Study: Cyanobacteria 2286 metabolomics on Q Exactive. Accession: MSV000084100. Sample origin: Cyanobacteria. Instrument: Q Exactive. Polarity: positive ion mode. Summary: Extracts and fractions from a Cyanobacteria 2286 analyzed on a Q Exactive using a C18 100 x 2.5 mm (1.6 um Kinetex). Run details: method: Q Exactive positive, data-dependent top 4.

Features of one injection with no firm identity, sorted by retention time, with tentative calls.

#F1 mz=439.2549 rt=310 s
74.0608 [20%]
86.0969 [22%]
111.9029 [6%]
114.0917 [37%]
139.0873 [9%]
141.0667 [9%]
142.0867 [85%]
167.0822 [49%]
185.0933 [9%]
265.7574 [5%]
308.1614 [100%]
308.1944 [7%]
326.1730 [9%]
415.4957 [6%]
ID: Tentative formulas, best first: C21H35N4O6+ 0.09. By mass alone: 142.0867 C7H12NO2+, 139.0873 C7H11N2O+, 86.0969 C5H12N+, 74.0608 C3H8NO+.

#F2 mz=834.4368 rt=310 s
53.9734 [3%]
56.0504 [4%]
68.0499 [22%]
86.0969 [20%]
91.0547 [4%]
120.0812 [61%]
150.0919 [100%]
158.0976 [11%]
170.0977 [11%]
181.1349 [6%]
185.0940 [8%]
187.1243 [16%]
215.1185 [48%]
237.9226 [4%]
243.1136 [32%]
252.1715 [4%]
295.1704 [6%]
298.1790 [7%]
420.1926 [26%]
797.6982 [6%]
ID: By mass alone: 170.0977 C12H12N+, 158.0976 C11H12N+, 150.0919 C9H12NO+, 120.0812 C8H10N+, 86.0969 C5H12N+, 68.0499 C4H6N+.

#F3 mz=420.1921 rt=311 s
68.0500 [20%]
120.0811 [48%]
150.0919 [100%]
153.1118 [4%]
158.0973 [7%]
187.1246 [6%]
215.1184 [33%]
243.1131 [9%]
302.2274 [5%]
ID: Ion C24H26N3O4+, likely [M+H]+ of C24H25N3O4; structure open.
Peak assignments: 243.1131 = C14H15N2O2+; 215.1184 = C13H15N2O+; 158.0973 = C11H12N+; 150.0919 = C9H12NO+; 120.0811 = C8H10N+; 68.0500 = C4H6N+
Candidates for C24H25N3O4 [M+H]+, with the chance of each: 16% CN1C(=O)C(Cc2ccccc2)NC(=O)C2CC=CN2C(=O)C1Cc1ccc(O)cc1 (in silico); 84% other
